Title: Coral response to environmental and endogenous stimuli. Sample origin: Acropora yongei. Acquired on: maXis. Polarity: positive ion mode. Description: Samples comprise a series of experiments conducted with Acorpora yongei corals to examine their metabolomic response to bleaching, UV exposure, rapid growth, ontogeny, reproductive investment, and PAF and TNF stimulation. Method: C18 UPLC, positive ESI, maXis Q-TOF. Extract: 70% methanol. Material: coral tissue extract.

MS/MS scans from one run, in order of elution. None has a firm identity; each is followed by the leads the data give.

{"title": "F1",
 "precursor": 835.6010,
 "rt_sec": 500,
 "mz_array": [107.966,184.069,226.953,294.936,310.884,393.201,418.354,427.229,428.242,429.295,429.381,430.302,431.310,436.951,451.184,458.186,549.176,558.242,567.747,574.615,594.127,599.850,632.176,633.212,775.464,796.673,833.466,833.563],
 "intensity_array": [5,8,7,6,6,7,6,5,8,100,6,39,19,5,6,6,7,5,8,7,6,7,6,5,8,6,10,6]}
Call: Best ion formula, uncertain: C47H84N2O8P+. This ion alone may not settle the call.

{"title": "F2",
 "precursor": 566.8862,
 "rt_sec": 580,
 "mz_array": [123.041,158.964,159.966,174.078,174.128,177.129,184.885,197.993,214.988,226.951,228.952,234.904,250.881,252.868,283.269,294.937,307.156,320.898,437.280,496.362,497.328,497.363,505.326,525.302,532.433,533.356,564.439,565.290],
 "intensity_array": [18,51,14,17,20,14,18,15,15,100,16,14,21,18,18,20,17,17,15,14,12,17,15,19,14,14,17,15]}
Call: Reads as inorganic or metal-containing ion. A better scan would help confirm this.

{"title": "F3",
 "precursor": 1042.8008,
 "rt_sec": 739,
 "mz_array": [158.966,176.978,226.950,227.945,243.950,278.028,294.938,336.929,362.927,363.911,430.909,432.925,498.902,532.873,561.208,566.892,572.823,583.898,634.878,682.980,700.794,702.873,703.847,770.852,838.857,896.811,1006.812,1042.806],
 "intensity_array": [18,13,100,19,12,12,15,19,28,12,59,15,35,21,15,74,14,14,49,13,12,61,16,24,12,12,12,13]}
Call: Best ion formula, uncertain: C64H109NNaO8+. This ion alone may not settle the call. Some main peaks are unassigned, so the spectrum may be mixed.
